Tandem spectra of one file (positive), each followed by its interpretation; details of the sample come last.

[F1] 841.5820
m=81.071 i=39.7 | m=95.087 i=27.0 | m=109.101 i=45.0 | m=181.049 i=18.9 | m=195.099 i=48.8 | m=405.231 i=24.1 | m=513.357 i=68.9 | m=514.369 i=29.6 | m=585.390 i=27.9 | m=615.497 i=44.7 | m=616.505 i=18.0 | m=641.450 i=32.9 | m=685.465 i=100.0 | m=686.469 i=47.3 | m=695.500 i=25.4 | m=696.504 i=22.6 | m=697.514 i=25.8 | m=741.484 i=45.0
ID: Fragments with one fitting formula: 109.101 C8H13+, 81.071 C6H9+. Retention time: 444 s.

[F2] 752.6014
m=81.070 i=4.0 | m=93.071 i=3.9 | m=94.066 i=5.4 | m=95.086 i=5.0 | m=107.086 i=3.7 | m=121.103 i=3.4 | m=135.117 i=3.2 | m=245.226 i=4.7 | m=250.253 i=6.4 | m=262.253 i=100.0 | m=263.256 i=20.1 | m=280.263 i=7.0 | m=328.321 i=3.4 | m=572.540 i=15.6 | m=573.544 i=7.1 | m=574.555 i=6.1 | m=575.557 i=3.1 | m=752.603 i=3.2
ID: A weak lead: HexCer 38:3;O2, C44H81NO8, [M+H]+. Retention time: 446 s.
Peak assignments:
- 752.603 C44H82NO8+ (precursor)
- 574.555 C38H72NO2+ (loss of C6H10O6)
- 572.540 C38H70NO2+ (loss of C6H12O6)
- 280.263 C18H34NO+
- 262.253 C18H32N+
- 250.253 C17H32N+
- 245.226 C18H29+
- 95.086 C7H11+
- 94.066 C6H8N+

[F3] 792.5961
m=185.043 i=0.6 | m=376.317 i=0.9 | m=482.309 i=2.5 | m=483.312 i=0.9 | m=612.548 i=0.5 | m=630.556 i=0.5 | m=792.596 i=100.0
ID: Likely formula C44H83NO9 ([M+Na]+, ion C44H83NNaO9+). Retention time: 451 s.
Peak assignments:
- 792.596 C44H83NNaO9+ (precursor)
- 482.309 C24H45NNaO7+
- 376.317 C22H43NNaO2+
- 185.043 C6H10NaO5+

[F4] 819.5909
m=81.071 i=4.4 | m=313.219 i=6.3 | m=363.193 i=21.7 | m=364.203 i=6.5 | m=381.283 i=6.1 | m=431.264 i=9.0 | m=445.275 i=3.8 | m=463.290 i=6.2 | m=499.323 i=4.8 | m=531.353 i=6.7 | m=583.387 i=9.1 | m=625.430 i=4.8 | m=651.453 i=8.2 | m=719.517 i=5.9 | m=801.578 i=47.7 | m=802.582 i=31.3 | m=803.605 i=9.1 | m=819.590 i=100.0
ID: Ion formula probably C53H80NaO5+. Retention time: 452 s.

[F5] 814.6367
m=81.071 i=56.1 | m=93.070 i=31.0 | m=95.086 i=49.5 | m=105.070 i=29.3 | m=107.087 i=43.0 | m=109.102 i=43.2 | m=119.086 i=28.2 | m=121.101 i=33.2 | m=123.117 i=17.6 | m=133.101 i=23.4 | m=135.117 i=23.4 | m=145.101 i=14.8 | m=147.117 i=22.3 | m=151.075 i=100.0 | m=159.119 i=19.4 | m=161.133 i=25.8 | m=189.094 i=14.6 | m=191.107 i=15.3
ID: Fragments with one fitting formula: 161.133 C12H17+, 147.117 C11H15+, 145.101 C11H13+, 135.117 C10H15+, 133.101 C10H13+, 123.117 C9H15+, 121.101 C9H13+, 119.086 C9H11+, 109.102 C8H13+, 105.070 C8H9+, 95.086 C7H11+, 93.070 C7H9+, 81.071 C6H9+. Retention time: 454 s.

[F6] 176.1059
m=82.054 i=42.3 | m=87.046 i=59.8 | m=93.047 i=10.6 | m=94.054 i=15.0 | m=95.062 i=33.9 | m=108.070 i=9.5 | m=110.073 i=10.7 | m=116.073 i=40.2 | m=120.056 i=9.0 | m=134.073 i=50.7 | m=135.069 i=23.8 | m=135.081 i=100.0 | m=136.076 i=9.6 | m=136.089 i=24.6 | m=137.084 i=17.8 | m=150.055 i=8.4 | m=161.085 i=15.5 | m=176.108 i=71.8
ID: Ion formula probably C11H14NO+. Retention time: 454 s.
Peak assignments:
- 176.108 C11H14NO+ (precursor)
- 161.085 C10H11NO+•
- 136.089 C9H12O+•
- 136.076 C8H10NO+ (loss of C3H4)
- 135.081 C9H11O+ (loss of C2H3N)
- 135.069 C8H9NO+•
- 134.073 C9H10O+•

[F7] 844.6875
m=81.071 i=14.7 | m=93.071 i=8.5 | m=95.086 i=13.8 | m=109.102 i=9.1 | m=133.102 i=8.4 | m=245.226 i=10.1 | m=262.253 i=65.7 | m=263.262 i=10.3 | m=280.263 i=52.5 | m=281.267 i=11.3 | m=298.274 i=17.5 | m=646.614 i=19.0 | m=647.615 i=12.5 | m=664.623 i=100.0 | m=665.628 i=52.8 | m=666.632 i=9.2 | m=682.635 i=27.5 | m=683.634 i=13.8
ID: A weak lead: HexCer 42:1;O4, C48H93NO10, [M+H]+. Retention time: 458 s.
Peak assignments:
- 683.634 C46H83O3+ (loss of C2H11NO7)
- 682.635 C42H84NO5+ (loss of C6H10O5)
- 665.628 C46H81O2+ (loss of C2H13NO8)
- 664.623 C42H82NO4+ (loss of C6H12O6)
- 647.615 C46H79O+ (loss of C2H15NO9)
- 646.614 C42H80NO3+ (loss of C6H14O7)
- 298.274 C18H36NO2+
- 280.263 C18H34NO+
- 262.253 C18H32N+
- 245.226 C18H29+
- 133.102 C10H13+
- 109.102 C8H13+
- 95.086 C7H11+
- 93.071 C7H9+
- 81.071 C6H9+

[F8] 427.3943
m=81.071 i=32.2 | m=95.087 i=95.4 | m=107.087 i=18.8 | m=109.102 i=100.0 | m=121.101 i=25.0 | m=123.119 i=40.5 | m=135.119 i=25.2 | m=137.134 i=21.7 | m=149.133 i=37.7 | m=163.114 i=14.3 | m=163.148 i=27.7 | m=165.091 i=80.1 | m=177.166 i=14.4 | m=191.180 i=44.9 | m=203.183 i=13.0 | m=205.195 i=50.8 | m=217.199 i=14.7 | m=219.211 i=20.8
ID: Composition C30H51O+; not identified further. This ion alone may not settle the call. Much of the strong signal is not assigned to this ion. Retention time: 458 s.

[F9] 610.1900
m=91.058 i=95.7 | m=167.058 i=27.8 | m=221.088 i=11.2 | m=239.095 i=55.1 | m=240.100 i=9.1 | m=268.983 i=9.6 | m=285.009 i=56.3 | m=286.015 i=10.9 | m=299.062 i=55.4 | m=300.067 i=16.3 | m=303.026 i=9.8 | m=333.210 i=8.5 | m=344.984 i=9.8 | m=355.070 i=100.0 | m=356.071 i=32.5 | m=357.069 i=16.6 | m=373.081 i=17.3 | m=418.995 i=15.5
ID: Reads as siloxane background ion. Retention time: 459 s.

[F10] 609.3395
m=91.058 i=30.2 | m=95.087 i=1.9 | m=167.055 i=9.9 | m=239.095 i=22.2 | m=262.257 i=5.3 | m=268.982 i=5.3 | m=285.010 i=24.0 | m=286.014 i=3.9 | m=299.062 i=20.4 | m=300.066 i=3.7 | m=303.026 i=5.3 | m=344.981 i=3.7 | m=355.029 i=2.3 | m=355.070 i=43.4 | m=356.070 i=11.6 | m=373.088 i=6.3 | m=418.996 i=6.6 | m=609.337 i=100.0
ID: Reads as siloxane background ion. Retention time: 460 s.

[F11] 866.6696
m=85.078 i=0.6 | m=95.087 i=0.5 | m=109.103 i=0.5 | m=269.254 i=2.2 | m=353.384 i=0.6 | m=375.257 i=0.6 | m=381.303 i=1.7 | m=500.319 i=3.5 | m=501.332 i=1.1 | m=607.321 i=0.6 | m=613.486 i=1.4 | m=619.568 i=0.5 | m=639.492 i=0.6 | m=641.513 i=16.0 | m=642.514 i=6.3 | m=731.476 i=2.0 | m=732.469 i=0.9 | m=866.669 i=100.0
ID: Ion formula probably C48H93NNaO10+. This scan alone may not settle the call. Retention time: 462 s.

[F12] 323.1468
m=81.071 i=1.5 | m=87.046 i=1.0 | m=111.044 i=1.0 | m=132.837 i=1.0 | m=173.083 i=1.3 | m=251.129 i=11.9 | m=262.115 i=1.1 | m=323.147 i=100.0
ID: Ion formula probably C15H24NaO6+. This scan alone may not settle the call. Retention time: 462 s.
Peak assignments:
- 323.147 C15H24NaO6+ (precursor)
- 251.129 C14H19O4+ (loss of CH5NaO2)
- 111.044 C6H7O2+

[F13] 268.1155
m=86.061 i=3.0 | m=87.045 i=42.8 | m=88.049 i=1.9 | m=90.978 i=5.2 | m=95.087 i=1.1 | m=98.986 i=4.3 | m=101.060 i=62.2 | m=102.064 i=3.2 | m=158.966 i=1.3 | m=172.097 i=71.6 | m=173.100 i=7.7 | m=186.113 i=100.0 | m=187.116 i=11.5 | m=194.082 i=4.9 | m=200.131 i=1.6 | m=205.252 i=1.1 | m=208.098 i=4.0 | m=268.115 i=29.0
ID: Likely formula C11H19NO5 ([M+Na]+, ion C11H19NNaO5+). This ion alone may not settle the call. Retention time: 463 s.
Peak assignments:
- 268.115 C11H19NNaO5+ (precursor)
- 194.082 C10H12NO3+ (loss of CH7NaO2)
- 186.113 C9H16NO3+ (loss of C2H3NaO2)
- 172.097 C8H14NO3+ (loss of C3H5NaO2)
- 101.060 C5H9O2+ (loss of C6H10NNaO3)
- 87.045 C4H7O2+ (loss of C7H12NNaO3)

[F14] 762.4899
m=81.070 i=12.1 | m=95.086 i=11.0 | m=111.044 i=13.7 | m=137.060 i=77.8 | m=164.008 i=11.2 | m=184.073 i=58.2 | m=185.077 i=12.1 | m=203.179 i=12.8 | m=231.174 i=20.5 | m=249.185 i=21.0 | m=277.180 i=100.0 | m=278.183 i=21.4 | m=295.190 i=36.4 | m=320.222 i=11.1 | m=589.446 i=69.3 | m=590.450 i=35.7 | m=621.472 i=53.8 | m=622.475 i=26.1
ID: Mass differences fit C2H8NO4P to 621.472. Fragments with one fitting formula: 111.044 C6H7O2+, 95.086 C7H11+, 81.070 C6H9+. Retention time: 465 s.

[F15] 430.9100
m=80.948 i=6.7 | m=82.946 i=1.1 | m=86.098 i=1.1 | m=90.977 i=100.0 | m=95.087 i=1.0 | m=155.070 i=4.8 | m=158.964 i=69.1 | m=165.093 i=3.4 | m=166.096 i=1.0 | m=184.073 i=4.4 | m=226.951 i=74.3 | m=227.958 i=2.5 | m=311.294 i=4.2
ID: Reads as inorganic or metal-containing ion. Retention time: 466 s.

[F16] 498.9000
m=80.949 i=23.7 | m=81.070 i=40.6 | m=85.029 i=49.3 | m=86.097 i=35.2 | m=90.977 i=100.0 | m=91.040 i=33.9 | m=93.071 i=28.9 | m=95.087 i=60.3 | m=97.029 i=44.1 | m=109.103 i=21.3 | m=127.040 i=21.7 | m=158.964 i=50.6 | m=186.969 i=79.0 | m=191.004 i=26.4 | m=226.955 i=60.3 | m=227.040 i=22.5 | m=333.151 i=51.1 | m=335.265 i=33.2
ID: Probably not a sample metabolite as such: salt cluster ion, C7H3O10F6Na6+. This scan alone may not settle the call. Retention time: 467 s.

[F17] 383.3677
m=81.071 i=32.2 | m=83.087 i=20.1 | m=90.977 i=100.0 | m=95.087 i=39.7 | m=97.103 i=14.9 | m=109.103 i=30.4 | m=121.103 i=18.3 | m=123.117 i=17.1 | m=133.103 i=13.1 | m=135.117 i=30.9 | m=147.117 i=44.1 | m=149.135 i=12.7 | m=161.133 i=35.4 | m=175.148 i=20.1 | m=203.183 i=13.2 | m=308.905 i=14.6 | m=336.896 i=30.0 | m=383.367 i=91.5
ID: Composition C28H47+; not identified further. This scan alone may not settle the call. Retention time: 467 s.

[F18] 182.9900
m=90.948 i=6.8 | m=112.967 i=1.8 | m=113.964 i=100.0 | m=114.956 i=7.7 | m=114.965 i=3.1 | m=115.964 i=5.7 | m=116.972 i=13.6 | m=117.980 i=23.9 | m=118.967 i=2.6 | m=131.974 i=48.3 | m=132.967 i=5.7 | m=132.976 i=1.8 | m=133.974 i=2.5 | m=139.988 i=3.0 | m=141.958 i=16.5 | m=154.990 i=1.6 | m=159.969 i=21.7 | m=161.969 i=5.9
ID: Reads as inorganic or metal-containing ion. Retention time: 468 s.

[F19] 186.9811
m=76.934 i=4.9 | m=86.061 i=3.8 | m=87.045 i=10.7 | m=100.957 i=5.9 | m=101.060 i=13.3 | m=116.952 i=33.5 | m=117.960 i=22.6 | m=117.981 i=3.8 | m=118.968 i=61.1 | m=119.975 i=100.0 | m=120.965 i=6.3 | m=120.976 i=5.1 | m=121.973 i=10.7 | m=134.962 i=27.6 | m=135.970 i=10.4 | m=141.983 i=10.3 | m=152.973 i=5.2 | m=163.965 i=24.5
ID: Reads as inorganic or metal-containing ion. Retention time: 468 s.

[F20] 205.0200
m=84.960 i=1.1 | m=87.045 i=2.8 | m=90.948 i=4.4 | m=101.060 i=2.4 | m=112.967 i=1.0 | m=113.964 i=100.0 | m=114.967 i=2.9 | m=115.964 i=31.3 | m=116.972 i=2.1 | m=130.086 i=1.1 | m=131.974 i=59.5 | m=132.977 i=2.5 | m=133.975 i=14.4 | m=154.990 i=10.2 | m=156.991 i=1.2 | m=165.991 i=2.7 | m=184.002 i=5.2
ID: Reads as inorganic or metal-containing ion. Retention time: 469 s.

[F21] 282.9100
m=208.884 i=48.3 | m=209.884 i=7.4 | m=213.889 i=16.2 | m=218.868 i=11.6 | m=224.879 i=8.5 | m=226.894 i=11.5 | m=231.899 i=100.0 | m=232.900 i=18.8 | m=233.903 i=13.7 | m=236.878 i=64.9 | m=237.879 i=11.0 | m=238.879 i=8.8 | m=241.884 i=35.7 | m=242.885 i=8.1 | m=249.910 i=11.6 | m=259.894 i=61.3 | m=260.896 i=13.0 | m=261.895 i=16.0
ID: Reads as inorganic or metal-containing ion. Retention time: 469 s.

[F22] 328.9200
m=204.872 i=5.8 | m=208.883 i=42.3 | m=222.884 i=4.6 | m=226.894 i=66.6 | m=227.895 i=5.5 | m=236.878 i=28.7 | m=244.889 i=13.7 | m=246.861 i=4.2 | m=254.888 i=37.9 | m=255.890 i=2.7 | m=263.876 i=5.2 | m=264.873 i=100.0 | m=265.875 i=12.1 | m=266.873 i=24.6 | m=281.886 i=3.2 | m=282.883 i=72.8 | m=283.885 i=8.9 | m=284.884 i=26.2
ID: Reads as inorganic or metal-containing ion. Retention time: 470 s.

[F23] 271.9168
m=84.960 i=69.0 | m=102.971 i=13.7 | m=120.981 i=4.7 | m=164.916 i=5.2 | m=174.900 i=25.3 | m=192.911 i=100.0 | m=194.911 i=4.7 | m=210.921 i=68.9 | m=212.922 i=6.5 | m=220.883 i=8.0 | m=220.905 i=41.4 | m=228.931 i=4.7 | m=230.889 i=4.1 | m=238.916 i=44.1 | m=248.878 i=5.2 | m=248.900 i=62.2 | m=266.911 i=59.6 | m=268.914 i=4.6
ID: Reads as inorganic or metal-containing ion. Retention time: 470 s.

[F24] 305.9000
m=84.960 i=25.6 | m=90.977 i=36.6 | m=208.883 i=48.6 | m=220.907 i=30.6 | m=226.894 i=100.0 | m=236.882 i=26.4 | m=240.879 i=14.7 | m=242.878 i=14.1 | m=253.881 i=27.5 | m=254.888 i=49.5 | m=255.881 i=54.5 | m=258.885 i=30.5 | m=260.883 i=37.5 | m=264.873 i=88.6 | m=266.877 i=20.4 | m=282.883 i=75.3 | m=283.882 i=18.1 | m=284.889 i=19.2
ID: Reads as inorganic or metal-containing ion. Retention time: 470 s.

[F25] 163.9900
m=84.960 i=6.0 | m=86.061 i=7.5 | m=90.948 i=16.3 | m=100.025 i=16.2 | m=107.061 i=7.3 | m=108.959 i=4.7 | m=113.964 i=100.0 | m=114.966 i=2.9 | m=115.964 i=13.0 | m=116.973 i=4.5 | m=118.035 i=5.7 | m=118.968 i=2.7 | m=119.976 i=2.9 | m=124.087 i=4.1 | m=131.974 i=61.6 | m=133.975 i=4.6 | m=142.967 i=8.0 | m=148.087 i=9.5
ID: Reads as inorganic or metal-containing ion. Retention time: 470 s.

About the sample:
Sample origin: Zea mays
MS platform: Q-Exactive
Sample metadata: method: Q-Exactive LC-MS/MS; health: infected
Data set: 3D-Maize I
Keywords: Maize, Metabolomics, LC-MS/MS
MassIVE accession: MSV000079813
